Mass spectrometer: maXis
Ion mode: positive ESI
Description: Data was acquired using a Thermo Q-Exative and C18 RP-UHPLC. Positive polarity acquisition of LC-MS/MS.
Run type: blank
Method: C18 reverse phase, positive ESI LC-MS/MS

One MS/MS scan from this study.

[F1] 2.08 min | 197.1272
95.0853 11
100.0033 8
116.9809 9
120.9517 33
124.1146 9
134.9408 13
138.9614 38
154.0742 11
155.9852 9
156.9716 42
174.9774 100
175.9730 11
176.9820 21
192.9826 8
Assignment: By mass alone: 95.0853 C7H11+.
